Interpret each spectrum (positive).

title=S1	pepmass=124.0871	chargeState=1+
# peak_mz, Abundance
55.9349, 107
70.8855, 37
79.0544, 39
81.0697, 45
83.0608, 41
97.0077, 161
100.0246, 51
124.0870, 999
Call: Ion formula probably C6H10N3+. This scan alone may not settle the call. It comes off at 592 s.

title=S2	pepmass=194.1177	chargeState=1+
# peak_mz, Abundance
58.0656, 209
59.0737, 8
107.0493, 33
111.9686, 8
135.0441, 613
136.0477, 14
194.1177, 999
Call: Tentatively (4-carboxyphenyl)methyl-trimethylazanium, C[N+](C)(C)Cc1ccc(C(=O)O)cc1 or a related isomer (C11H16NO2, [M]+). (p = 0.52). It comes off at 593 s.
Assigned peaks: 58.0656 C3H8N+ (loss of C8H8O2); 107.0493 C7H7O+ (loss of C4H9NO); 135.0441 C8H7O2+ (loss of C3H9N); 194.1177 C11H16NO2+ (precursor)
Structure candidates for C11H16NO2 [M]+, most likely first: (4-carboxyphenyl)methyl-trimethylazanium, C[N+](C)(C)Cc1ccc(C(=O)O)cc1: 0.35; (3-carboxyphenyl)methyl-trimethylazanium, C[N+](C)(C)Cc1cccc(C(=O)O)c1: 0.06; something else: 0.59

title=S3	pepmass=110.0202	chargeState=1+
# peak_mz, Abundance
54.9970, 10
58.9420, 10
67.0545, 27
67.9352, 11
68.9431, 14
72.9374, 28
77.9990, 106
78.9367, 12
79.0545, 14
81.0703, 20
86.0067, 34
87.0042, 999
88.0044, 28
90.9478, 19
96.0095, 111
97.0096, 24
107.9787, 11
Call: Reads as magnesium adduct ion (MgC2H4N3O+). This scan alone may not settle the call. (p = 0.90). It comes off at 600 s.

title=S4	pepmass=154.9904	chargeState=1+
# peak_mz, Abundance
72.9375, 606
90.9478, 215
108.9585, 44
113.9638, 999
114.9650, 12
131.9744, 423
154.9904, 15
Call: Likely inorganic or metal-containing ion. (p = 0.80). It comes off at 603 s.

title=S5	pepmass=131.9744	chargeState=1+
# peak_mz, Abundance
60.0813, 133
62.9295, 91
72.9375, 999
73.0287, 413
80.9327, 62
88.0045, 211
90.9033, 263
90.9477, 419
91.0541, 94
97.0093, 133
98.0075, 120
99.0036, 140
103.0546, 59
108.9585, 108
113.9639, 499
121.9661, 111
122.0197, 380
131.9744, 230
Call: Reads as iron adduct ion (FeC2H6NO2+). (p = 0.97). It comes off at 610 s.

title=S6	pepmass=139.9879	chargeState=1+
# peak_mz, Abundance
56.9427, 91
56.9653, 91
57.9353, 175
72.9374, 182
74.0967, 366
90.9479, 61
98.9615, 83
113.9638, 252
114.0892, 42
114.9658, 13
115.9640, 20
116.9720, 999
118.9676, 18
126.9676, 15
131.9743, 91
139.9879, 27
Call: Likely inorganic or metal-containing ion. (p = 0.80). It comes off at 613 s.

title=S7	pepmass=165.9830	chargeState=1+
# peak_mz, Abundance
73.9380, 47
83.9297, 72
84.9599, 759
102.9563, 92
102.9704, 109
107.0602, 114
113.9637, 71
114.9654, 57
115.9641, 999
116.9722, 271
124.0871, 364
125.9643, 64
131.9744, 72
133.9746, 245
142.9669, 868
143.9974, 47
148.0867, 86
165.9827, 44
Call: Likely inorganic or metal-containing ion. (p = 0.80). It comes off at 614 s.

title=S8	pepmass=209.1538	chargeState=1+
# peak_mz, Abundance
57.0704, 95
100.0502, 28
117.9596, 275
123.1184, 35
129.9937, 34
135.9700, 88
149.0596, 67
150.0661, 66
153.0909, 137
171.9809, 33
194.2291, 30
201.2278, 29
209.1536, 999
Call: Ion formula probably C13H21O2+. It comes off at 614 s.

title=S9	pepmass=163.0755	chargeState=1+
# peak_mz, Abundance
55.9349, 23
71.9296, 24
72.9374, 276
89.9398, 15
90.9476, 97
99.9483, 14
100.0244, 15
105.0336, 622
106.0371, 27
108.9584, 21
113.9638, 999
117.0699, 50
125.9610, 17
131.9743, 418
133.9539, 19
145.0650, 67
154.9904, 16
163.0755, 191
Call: Composition C10H11O2+; not identified further. Much of the strong signal is not assigned to this ion. It comes off at 616 s.

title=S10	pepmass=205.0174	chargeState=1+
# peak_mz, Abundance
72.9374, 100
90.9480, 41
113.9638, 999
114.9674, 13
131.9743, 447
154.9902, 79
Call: Likely inorganic or metal-containing ion. (p = 0.80). It comes off at 616 s.

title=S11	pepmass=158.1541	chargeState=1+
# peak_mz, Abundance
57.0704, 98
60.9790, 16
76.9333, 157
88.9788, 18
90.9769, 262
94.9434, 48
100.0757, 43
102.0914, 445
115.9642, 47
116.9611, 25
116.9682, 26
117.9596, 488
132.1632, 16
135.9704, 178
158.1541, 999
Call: C9H20NO+; most likely C9H19NO as [M+H]+. No structure assigned. It comes off at 618 s.

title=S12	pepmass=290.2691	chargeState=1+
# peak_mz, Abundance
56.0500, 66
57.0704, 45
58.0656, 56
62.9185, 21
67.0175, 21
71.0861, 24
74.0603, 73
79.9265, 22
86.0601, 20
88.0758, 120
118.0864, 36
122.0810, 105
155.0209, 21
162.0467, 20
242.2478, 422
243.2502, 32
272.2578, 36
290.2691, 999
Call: Tentatively N,N-bis(2-hydroxyethyl)dodecan-1-amine oxide, CCCCCCCCCCCC[N+]([O-])(CCO)CCO or a related isomer (C16H35NO3, [M+H]+). (p = 0.51). It comes off at 619 s.
Assigned peaks: 56.0500 C3H6N+; 57.0704 C4H9+; 58.0656 C3H8N+; 67.0175 C4H3O+; 71.0861 C5H11+; 74.0603 C3H8NO+; 86.0601 C4H8NO+; 88.0758 C4H10NO+; 118.0864 C5H12NO2+ (loss of C11H24O); 122.0810 C4H12NO3+ (loss of C12H24); 242.2478 C15H32NO+ (loss of CH4O2); 272.2578 C16H34NO2+ (loss of H2O); 290.2691 C16H36NO3+ (precursor)
Structure candidates for C16H35NO3 [M+H]+, most likely first: N,N-bis(2-hydroxyethyl)dodecan-1-amine oxide, CCCCCCCCCCCC[N+]([O-])(CCO)CCO: 0.45; something else: 0.55

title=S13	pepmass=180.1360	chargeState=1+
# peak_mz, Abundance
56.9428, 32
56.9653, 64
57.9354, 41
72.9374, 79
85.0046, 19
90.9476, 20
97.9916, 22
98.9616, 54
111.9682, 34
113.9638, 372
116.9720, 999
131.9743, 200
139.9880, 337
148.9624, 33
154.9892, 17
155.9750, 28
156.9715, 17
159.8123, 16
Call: Likely inorganic or metal-containing ion. (p = 0.80). It comes off at 620 s.

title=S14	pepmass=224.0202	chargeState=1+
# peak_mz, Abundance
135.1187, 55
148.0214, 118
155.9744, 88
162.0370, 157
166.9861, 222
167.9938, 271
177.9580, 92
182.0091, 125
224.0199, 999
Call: [M+H]+ of C10H9NOS2; best candidate, uncertain: 1-(1,3-benzothiazol-2-ylsulfanyl)propan-2-one, CC(=O)CSc1nc2ccccc2s1. Class: Benzothiazoles. (p = 0.56). It comes off at 622 s.
Assigned peaks: 148.0214 C8H6NS+ (loss of C2H4OS); 162.0370 C9H8NS+ (loss of CH2OS); 166.9861 C7H5NS2+•; 167.9938 C7H6NS2+ (loss of C3H4O); 182.0091 C8H8NS2+ (loss of C2H2O); 224.0199 C10H10NOS2+ (precursor)
Structure candidates for C10H9NOS2 [M+H]+, most likely first: 1-(1,3-benzothiazol-2-ylsulfanyl)propan-2-one, CC(=O)CSc1nc2ccccc2s1: 0.56; something else: 0.44

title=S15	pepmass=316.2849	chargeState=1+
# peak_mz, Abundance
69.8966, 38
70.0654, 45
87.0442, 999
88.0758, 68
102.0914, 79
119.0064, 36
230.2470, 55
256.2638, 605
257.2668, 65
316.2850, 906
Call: Tentatively 2-[dodecyl(2-hydroxyethyl)amino]ethyl acetate, CCCCCCCCCCCCN(CCO)CCOC(C)=O or a related isomer (C18H37NO3, [M+H]+). (p = 0.51). It comes off at 623 s.
Assigned peaks: 70.0654 C4H8N+; 87.0442 C4H7O2+; 88.0758 C4H10NO+; 102.0914 C5H12NO+; 230.2470 C14H32NO+ (loss of C4H6O2); 256.2638 C16H34NO+ (loss of C2H4O2); 316.2850 C18H38NO3+ (precursor)
Structure candidates for C18H37NO3 [M+H]+, most likely first: 2-[dodecyl(2-hydroxyethyl)amino]ethyl acetate, CCCCCCCCCCCCN(CCO)CCOC(C)=O: 0.35; something else: 0.65

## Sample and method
Instrument: Q Exactive
Sample: method: C18 reversed-phase, positive mode, Q Exactive DDA; run type: blank
Study: Earth Microbiome Project - EMP500 - Metabolomics v2 - Q-Exactive
MassIVE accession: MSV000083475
